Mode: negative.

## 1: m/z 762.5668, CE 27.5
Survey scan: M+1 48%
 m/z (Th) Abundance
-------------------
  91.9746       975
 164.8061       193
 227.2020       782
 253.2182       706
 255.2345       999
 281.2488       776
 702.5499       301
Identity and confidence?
C41H81NO9P-; most likely C40H80NO7P as [M+HCOO]-. No structure assigned. (p = 0.77). Retention 9.9 min.
Peak formulas, by exact mass: m/z 702.5499 C39H77NO7P- loss of C2H4O2; m/z 281.2488 C18H33O2-; m/z 255.2345 C16H31O2-; m/z 253.2182 C16H29O2-; m/z 227.2020 C14H27O2-

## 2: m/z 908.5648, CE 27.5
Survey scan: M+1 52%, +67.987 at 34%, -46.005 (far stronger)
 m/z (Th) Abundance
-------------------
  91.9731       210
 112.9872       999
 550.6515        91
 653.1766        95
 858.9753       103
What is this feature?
Ion formula C47H84NNaO12P-; adduct and structure open. This ion alone may not settle the call. Retention 9.9 min.

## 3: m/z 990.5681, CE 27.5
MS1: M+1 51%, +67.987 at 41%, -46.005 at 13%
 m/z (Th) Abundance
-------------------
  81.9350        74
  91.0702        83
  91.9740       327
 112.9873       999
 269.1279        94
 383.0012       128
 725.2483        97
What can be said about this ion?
Best ion formula, uncertain: C51H86NNaO14P-. This ion alone may not settle the call. Retention 9.9 min.

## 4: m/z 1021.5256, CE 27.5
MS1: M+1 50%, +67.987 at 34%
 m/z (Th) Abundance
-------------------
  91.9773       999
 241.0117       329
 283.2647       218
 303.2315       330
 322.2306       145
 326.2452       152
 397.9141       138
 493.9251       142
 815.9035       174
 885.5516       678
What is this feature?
Best ion formula, uncertain: C51H83NaO17P-. This ion alone may not settle the call. Retention 9.8 min.

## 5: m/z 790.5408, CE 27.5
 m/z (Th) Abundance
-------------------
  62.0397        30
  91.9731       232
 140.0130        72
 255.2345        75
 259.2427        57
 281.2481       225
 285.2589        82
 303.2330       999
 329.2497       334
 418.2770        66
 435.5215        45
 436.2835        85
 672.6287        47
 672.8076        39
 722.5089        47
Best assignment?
Likely the lipid PE 38:3 (C43H80NO8P, [M+Na-2H]-). This ion alone may not settle the call. (p = 0.82) The spectrum may be mixed. Retention 10.2 min.
Peak formulas, by exact mass: m/z 722.5089 C39H74NNaO7P- loss of C4H4O; m/z 329.2497 C22H33O2-; m/z 255.2345 C16H31O2-

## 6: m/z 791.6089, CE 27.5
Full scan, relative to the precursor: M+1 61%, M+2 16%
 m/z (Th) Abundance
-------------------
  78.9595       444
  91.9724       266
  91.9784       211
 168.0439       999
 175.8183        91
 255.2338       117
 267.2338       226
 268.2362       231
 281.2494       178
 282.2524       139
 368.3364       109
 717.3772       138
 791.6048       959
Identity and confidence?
Tentatively the lipid SM 41:5;O2 (C46H85N2O6P, [M-H]-). This scan alone may not settle the call. (p = 0.74). Retention 9.9 min.
Peak formulas, by exact mass: m/z 791.6048 precursor; m/z 281.2494 C18H33O2-; m/z 267.2338 C17H31O2-; m/z 255.2338 C16H31O2-; m/z 168.0439 C4H11NO4P-; m/z 78.9595 O3P-

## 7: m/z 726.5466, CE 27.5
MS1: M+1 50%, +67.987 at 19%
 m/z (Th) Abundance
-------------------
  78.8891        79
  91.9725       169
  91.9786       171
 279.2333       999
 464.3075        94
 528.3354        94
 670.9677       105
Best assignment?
C41H77NO7P-; most likely C41H78NO7P as [M-H]-. No structure assigned. Likely class: Glycerophospholipids. This scan alone may not settle the call. (p = 0.92). Retention 10.1 min.
Peak formulas, by exact mass: m/z 279.2333 C18H31O2-

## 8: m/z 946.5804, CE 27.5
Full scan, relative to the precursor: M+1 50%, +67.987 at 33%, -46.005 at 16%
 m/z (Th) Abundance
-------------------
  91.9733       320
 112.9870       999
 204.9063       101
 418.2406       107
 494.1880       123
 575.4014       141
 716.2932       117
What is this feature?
Best ion formula, uncertain: C50H86NNaO12P-. This ion alone may not settle the call. (p = 0.74). Retention 9.8 min.
Peak formulas, by exact mass: m/z 112.9870 C2H2NaO4-

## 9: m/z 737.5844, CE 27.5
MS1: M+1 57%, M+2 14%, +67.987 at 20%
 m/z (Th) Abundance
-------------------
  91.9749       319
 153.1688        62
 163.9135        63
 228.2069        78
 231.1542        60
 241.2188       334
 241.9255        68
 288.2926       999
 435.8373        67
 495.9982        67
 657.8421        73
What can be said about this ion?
Formula candidates: C39H82N2O8P-, score 0.08. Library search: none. Retention 9.9 min.

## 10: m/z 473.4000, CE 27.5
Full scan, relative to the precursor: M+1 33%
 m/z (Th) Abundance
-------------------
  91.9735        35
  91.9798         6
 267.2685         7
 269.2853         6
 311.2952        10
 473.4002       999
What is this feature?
C31H53O3-; most likely C31H54O3 as [M-H]-. No structure assigned. Retention 10.3 min.

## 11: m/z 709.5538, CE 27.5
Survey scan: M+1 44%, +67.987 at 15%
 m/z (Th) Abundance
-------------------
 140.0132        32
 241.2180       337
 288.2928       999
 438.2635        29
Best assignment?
Formula candidates: C37H78N2O8P-, score 0.09. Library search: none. Retention 10.0 min.

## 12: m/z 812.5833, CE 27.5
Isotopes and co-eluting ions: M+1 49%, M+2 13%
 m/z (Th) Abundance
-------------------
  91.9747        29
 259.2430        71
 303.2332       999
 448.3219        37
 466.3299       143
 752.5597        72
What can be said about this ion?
Tentatively the lipid PC O-36:4 (C44H82NO7P, [M+HCOO]-). (p = 0.59). Retention 10.2 min.
Peak formulas, by exact mass: m/z 752.5597 C43H79NO7P- loss of C2H4O2; m/z 466.3299 C23H49NO6P-; m/z 303.2332 C20H31O2-; m/z 259.2430 C19H31-

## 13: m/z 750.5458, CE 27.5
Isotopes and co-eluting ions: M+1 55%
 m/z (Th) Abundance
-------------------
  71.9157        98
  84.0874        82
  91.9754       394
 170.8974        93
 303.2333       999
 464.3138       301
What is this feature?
C43H77NO7P-; most likely C43H78NO7P as [M-H]-. No structure assigned. Likely class: Glycerophospholipids. (p = 0.82). Retention 9.8 min.
Peak formulas, by exact mass: m/z 464.3138 C23H47NO6P-; m/z 303.2333 C20H31O2-

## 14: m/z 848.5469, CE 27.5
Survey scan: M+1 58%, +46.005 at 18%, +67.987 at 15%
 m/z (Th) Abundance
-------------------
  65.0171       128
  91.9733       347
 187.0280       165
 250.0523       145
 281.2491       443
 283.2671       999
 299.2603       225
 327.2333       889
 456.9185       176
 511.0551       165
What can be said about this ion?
Best ion formula, uncertain: C47H79NO10P-. This scan alone may not settle the call. (p = 0.70). Retention 9.9 min.
Peak formulas, by exact mass: m/z 299.2603 C18H35O3-; m/z 283.2671 C18H35O2-; m/z 281.2491 C18H33O2-; m/z 250.0523 C15H8NO3-

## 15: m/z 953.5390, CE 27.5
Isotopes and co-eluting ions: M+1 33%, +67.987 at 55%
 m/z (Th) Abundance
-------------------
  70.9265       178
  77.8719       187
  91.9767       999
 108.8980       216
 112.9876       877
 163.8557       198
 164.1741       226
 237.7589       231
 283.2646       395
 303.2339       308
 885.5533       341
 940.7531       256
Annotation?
Best ion formula, uncertain: C50H82O15P-. This scan alone may not settle the call. Much of the strong signal is not assigned to this ion. Retention 10.0 min.

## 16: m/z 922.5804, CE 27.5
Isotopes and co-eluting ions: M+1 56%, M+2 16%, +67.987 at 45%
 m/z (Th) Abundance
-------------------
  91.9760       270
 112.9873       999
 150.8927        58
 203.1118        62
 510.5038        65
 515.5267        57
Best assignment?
Best ion formula, uncertain: C50H85NO12P-. This scan alone may not settle the call. Retention 9.9 min.

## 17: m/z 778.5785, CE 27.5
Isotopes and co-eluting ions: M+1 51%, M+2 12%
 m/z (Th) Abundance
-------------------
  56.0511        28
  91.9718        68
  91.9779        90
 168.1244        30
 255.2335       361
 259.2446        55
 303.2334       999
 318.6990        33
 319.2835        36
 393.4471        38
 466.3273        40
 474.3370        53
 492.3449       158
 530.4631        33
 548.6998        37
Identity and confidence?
C45H81NO7P-; most likely C45H82NO7P as [M-H]-. No structure assigned. Likely class: Glycerophospholipids. (p = 0.88). Retention 10.2 min.
Peak formulas, by exact mass: m/z 492.3449 C25H51NO6P-; m/z 474.3370 C25H49NO5P-; m/z 303.2334 C20H31O2-; m/z 259.2446 C19H31-; m/z 255.2335 C16H31O2-

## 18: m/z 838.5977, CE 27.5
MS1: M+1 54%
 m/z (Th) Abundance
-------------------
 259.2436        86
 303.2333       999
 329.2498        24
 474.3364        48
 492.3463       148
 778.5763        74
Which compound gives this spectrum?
C47H85NO9P-; most likely C46H84NO7P as [M+HCOO]-. No structure assigned. Likely class: Glycerophospholipids. (p = 0.93). Retention 10.2 min.
Peak formulas, by exact mass: m/z 778.5763 C45H81NO7P- loss of C2H4O2; m/z 492.3463 C25H51NO6P-; m/z 474.3364 C25H49NO5P-; m/z 303.2333 C20H31O2-; m/z 259.2436 C19H31-

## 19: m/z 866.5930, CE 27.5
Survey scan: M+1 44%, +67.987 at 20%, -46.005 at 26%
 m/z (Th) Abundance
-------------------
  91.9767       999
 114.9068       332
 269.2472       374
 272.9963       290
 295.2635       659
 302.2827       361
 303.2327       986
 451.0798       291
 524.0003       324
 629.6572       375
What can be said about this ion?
Best ion formula, uncertain: C48H85NO10P-. Retention 10.1 min.

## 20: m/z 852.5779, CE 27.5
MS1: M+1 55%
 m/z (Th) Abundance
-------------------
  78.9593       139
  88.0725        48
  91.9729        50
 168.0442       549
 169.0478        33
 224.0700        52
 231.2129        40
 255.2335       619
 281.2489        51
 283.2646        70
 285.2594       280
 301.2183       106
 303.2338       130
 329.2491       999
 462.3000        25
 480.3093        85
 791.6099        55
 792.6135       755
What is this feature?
Tentatively the lipid PC 38:5 (C46H82NO8P, [M+HCOO]-). This scan alone may not settle the call. (p = 0.57). Retention 9.9 min.
Peak formulas, by exact mass: m/z 480.3093 C23H47NO7P-; m/z 329.2491 C22H33O2-; m/z 303.2338 C20H31O2-; m/z 301.2183 C20H29O2-; m/z 285.2594 C21H33-; m/z 283.2646 C18H35O2-; m/z 281.2489 C18H33O2-; m/z 255.2335 C16H31O2-; m/z 231.2129 C17H27-; m/z 224.0700 C7H15NO5P-; m/z 168.0442 C4H11NO4P-; m/z 78.9593 O3P-

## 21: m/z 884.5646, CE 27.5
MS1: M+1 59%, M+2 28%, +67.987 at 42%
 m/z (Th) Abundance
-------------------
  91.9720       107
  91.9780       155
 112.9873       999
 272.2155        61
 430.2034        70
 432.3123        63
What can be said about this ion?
Ion formula C45H84NNaO12P-; adduct and structure open. This ion alone may not settle the call. Retention 10.2 min.

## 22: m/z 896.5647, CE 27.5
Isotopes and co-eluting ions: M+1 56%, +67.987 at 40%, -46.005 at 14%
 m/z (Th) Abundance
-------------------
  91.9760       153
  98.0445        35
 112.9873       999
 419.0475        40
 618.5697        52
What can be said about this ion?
Best ion formula, uncertain: C48H83NO12P-. This ion alone may not settle the call. Retention 9.9 min.

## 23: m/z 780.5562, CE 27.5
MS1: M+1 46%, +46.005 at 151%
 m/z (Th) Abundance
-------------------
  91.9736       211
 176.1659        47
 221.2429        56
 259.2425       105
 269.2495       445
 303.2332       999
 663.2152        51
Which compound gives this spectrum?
C44H79NO8P-; most likely C44H80NO8P as [M-H]-. No structure assigned. Likely class: Glycerophospholipids. (p = 0.81). Retention 9.8 min.
Possible structures for C44H80NO8P [M-H]- (probability): CCCCCC=CCC=CCC=CCC=CCCCC(=O)OC(COC(=O)CCCCCCCCCCCCCCCC)COP(=O)(O)OCCN(C)C (in silico): 0.12; CCCCCC=CCC=CCC=CCC=CCCCC(=O)OCC(COP(=O)(O)OCCN(C)C)OC(=O)CCCCCCCCCCCCCCCC (in silico): 0.04; none of these: 0.84
Peak formulas, by exact mass: m/z 303.2332 C20H31O2-; m/z 269.2495 C17H33O2-; m/z 259.2425 C19H31-; m/z 176.1659 C9H22NO2-

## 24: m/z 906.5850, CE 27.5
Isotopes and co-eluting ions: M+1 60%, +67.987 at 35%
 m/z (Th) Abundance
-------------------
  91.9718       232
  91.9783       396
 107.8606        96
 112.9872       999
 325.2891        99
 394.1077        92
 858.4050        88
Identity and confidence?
Ion formula C48H86NNaO11P-; adduct and structure open. This ion alone may not settle the call. Retention 10.2 min.

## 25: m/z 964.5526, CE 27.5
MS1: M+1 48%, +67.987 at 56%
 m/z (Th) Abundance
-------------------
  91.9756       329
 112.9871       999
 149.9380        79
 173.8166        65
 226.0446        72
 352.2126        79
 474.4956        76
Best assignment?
Best ion formula, uncertain: C49H82F3NO12P-. This ion alone may not settle the call. Retention 9.9 min.

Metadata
Mass spectrometer: Thermo Q Exactive Orbitrap
Run type: pooled QC
Sample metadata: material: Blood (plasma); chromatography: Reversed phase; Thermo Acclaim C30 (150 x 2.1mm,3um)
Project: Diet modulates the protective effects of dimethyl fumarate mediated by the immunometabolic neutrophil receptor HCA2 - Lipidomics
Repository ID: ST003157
